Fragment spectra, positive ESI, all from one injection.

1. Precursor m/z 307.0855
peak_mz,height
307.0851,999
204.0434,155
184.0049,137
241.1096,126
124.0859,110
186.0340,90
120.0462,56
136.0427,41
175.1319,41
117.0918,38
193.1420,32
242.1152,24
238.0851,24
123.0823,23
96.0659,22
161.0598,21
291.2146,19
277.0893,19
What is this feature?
Tentatively Cc1cc(C)nc(NS(=O)(=O)c2ccc(NC=O)cc2)n1 or a related isomer (C13H14N4O3S, [M+H]+). Estimated probability 0.51. Retention time: 2.4 min.
Chance of each structure for C13H14N4O3S [M+H]+: Cc1cc(C)nc(NS(=O)(=O)c2ccc(NC=O)cc2)n1: 0.41; formylsulfamethin, Cc1cc(NS(=O)(=O)c2ccc(NC=O)cc2)nc(C)n1: 0.22; C=Nc1ccc(S(=O)(=O)Nc2nc(C)cc(C)n2)cc1O (in silico): 0.03; other: 0.34
Assigned peaks: 124.0859: C6H10N3+; 136.0427: C4H10NO2S+; 161.0598: C10H9O2+; 186.0340: C6H8N3O2S+; 204.0434: C6H10N3O3S+; 238.0851: C13H10N4O+•; 241.1096: C13H13N4O+ (H2O2S lost); 307.0851: C13H15N4O3S+ precursor

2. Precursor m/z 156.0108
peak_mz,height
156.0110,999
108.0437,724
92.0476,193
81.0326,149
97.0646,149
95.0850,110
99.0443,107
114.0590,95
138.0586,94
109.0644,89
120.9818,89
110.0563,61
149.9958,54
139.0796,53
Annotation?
Tentative composition C6H6NO2S+. The call may need more than this one scan. Retention time: 2.5 min.

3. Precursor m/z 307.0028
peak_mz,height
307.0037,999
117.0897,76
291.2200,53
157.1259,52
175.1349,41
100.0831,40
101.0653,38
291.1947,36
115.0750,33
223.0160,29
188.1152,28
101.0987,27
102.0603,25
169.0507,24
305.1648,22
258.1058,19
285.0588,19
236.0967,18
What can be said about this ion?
Ion formula C10H9ClN4NaO2S+; adduct and structure open. This ion alone may not settle the call. Retention time: 2.7 min.

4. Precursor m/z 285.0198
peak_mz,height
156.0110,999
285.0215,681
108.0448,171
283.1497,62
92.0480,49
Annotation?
Tentatively Sulfachloropyridazine, Nc1ccc(S(=O)(=O)Nc2ccc(Cl)nn2)cc1 (C10H9ClN4O2S, [M+H]+). A better scan would help confirm this. Estimated probability 0.54. Retention time: 2.9 min.
Chance of each structure for C10H9ClN4O2S [M+H]+: Sulfachloropyridazine, Nc1ccc(S(=O)(=O)Nc2ccc(Cl)nn2)cc1: 0.54; Sulfaclozine, Nc1ccc(S(=O)(=O)Nc2cncc(Cl)n2)cc1: 0.30; other: 0.16
Assigned peaks: 108.0448: C6H6NO+; 156.0110: C6H6NO2S+; 285.0215: C10H10ClN4O2S+ precursor

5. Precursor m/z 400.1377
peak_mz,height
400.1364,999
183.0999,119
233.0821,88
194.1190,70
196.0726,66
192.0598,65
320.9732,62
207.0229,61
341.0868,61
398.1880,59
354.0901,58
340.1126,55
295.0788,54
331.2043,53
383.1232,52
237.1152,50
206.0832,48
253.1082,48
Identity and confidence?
Tentative composition C19H23NNaO7+. This ion alone may not settle the call. Retention time: 3.3 min.

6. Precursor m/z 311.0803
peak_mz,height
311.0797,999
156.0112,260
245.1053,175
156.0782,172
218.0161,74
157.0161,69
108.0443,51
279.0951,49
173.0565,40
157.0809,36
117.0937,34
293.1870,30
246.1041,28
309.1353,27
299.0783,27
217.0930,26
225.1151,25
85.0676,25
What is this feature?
Tentatively sulphamoprine, COc1cc(OC)nc(NS(=O)(=O)c2ccc(N)cc2)n1 or a related isomer (C12H14N4O4S, [M+H]+). Estimated probability 0.52. Retention time: 3.7 min.
Chance of each structure for C12H14N4O4S [M+H]+: Sulfadimethoxine, COc1cc(NS(=O)(=O)c2ccc(N)cc2)nc(OC)n1: 0.30; Sulfadoxine, COc1ncnc(NS(=O)(=O)c2ccc(N)cc2)c1OC: 0.26; sulphamoprine, COc1cc(OC)nc(NS(=O)(=O)c2ccc(N)cc2)n1: 0.22; other: 0.22
Assigned peaks: 108.0443: C6H6NO+; 156.0112: C6H6NO2S+; 173.0565: C6H9N2O4+; 311.0797: C12H15N4O4S+ precursor

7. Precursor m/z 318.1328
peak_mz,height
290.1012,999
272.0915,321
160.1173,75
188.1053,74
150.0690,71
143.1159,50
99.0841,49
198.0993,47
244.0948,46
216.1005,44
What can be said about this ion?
Ion C17H20NO5+, likely [M+H]+ of C17H19NO5; structure open. A better scan would help confirm this. Estimated probability 0.75. Retention time: 4.1 min.
Assigned peaks: 216.1005: C13H14NO2+; 244.0948: C14H14NO3+ (C3H6O2 lost); 272.0915: C15H14NO4+ (C2H6O lost); 290.1012: C15H16NO5+ (C2H4 lost)

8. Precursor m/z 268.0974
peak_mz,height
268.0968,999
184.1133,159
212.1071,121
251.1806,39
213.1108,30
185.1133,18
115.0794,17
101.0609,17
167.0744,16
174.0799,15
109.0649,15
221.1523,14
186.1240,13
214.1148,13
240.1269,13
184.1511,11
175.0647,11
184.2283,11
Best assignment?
Tentative composition C16H14NO3+. A better scan would help confirm this. Estimated probability 0.83. Retention time: 4.8 min.
Chance of each structure for C16H15NO4 [M+H-H2O]+: Coumarin 343, O=C(O)c1cc2cc3c4c(c2oc1=O)CCCN4CCC3: 0.30; other: 0.70
Assigned peaks: 109.0649: C7H9O+; 184.1133: C13H14N+ (C3O3 lost); 212.1071: C14H14NO+ (C2O2 lost); 268.0968: C16H14NO3+ precursor

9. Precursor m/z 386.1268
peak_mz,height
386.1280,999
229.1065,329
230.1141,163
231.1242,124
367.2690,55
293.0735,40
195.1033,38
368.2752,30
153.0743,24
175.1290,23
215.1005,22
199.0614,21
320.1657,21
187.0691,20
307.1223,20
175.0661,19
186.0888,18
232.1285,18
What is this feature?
Tentative composition C18H20N5O3S+. Estimated probability 0.69. Retention time: 5.0 min.
Assigned peaks: 153.0743: C9H13S+; 199.0614: C10H7N4O+; 229.1065: C12H13N4O+; 231.1242: C12H15N4O+; 293.0735: C17H13N2OS+ (CH7N3O2 lost); 386.1280: C18H20N5O3S+ precursor

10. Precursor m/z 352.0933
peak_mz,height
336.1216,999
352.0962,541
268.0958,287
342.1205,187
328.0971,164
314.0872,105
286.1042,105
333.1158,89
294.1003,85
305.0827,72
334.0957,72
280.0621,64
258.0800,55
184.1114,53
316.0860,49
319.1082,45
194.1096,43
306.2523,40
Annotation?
Reads as metal adduct ion. Estimated probability 0.53. Retention time: 5.3 min.

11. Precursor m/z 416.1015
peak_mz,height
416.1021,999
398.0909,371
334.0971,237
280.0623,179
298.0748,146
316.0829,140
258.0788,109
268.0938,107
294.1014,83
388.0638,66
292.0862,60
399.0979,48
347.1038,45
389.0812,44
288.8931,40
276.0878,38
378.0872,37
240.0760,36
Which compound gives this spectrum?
Mass differences fit H2O to 398.0909. No formula scored well. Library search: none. Retention time: 5.3 min.

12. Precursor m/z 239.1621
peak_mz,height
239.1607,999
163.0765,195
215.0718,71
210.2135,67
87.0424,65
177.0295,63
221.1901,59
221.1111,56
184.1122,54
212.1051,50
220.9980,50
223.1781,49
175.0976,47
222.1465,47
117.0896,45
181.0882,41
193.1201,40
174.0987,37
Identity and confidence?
Tentative composition C12H24NaO3+. Retention time: 5.3 min.

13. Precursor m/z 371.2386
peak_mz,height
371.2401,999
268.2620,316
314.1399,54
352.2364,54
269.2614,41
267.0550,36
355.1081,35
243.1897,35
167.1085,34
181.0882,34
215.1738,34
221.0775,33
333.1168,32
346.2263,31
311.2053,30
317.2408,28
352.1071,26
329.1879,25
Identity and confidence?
Tentative composition C18H36NaO6+. This ion alone may not settle the call. Retention time: 5.5 min.

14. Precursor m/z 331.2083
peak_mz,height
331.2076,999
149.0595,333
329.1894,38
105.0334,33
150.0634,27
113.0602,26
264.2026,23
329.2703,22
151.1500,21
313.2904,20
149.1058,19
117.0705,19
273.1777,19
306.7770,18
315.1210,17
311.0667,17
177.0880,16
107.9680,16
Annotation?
Small ions: 117.0705 C9H9+, 113.0602 C6H9O2+. No formula scored well. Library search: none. Retention time: 7.0 min.

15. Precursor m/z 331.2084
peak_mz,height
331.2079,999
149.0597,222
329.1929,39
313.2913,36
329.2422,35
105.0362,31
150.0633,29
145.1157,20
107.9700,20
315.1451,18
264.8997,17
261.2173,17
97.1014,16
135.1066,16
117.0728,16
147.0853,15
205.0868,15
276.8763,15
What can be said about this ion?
Small ions: 97.1014 C7H13+. No formula scored well. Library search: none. Retention time: 7.8 min.

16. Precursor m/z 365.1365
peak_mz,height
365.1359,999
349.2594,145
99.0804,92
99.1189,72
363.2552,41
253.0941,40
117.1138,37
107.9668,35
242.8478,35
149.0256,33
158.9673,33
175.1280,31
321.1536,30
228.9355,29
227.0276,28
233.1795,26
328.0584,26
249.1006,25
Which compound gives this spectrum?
Small ions: 117.1138 C4H13N4+. No formula scored well. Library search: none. Retention time: 8.1 min.

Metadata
Instrument: maXis
Preparation in this study: Skin swabs extracted and analysed by untargeted LC-MS/MS on a maXis QTOF instrument.
This injection: run type: pooled QC
Data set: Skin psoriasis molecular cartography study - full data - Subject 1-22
